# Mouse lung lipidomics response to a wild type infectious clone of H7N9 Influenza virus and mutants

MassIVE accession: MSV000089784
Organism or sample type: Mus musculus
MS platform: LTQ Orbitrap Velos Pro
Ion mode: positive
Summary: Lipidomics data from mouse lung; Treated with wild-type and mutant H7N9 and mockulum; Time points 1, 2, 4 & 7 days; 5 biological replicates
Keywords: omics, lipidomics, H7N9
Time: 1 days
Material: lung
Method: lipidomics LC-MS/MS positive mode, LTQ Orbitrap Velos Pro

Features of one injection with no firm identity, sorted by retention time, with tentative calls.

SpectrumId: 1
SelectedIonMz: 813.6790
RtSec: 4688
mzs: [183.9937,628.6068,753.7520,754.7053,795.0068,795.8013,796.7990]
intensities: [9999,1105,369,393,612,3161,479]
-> Best ion formula, uncertain: C47H94N2O6P+.

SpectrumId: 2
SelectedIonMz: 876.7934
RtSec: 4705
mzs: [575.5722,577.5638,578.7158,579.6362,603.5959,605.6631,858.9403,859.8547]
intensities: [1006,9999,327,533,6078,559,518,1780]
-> The ion is C55H106NO6+. A better scan would help confirm this.

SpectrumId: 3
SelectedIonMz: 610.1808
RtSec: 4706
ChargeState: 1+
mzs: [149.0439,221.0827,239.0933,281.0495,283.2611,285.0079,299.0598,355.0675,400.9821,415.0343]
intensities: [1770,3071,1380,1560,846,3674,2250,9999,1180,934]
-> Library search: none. No confident formula. Low-mass fragments fit 149.0439 C5H9O5+.

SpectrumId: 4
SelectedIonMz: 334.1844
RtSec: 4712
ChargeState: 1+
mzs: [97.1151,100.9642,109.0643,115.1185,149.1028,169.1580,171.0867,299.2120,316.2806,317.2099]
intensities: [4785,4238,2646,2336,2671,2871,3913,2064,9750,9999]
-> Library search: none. No confident formula. Low-mass fragments fit 171.0867 C6H11N4O2+, 169.1580 C11H21O+, 109.0643 C7H9O+.

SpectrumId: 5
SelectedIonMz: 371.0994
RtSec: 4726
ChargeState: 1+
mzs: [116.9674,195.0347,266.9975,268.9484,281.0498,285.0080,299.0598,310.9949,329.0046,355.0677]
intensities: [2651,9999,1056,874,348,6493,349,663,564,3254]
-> Likely siloxane background ion. Confidence 0.95.

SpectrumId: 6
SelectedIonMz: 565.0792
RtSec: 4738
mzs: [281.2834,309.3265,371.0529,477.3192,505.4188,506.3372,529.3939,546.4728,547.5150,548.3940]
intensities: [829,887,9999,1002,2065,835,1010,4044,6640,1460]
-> Tentatively dTDP-D-glucose, Cc1cn(C2CC(O)C(COP(=O)(O)OP(=O)(O)OC3OC(CO)C(O)C(O)C3O)O2)c(=O)[nH]c1=O or a related isomer (C16H26N2O16P2, [M+H]+).

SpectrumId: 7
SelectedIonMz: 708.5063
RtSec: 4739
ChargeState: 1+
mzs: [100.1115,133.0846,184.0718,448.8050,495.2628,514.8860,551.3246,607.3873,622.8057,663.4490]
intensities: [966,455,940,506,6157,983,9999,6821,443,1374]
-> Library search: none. No confident formula. Precursor loses C2H7N to 663.4490. Low-mass fragments fit 100.1115 C6H14N+.

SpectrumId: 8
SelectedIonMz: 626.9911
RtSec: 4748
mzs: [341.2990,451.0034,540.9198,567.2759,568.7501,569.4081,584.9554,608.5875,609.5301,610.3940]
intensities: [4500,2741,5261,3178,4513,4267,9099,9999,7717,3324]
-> Likely inorganic or metal-containing ion. A better scan would help confirm this. Confidence 0.78.

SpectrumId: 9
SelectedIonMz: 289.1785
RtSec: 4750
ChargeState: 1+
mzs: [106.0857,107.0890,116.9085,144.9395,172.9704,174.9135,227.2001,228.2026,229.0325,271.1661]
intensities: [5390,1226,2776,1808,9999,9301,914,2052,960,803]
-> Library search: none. No confident formula.

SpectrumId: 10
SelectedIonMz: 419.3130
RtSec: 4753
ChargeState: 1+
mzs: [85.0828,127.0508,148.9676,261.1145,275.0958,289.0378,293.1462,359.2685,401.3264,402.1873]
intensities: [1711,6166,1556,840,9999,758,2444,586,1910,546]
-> The ion is C26H43O4+. A better scan would help confirm this. Some main peaks are unassigned, so the spectrum may be mixed.

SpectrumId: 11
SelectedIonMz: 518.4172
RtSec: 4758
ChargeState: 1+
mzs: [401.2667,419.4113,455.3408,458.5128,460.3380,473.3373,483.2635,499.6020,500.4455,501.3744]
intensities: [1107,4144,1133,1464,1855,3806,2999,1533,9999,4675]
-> Best ion formula, uncertain: C32H56NO4+.

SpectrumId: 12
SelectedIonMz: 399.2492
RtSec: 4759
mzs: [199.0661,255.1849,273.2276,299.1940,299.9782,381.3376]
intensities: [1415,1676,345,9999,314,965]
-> The ion is C18H40O7P+. A better scan would help confirm this. Some main peaks are unassigned, so the spectrum may be mixed.

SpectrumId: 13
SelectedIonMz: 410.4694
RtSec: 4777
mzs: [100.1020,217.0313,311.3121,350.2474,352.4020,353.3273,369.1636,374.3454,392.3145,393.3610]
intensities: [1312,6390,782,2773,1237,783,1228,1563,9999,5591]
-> Best ion formula, uncertain: C28H60N+.

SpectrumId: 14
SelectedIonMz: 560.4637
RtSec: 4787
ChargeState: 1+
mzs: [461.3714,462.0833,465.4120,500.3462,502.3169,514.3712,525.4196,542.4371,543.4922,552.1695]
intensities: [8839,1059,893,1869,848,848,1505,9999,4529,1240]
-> Best ion formula, uncertain: C35H62NO4+. A better scan would help confirm this.

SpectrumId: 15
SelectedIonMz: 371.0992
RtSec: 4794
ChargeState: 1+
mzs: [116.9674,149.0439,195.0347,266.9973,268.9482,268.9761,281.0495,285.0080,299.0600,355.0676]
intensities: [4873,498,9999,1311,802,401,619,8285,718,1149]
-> Likely siloxane background ion. A better scan would help confirm this. Confidence 0.93.
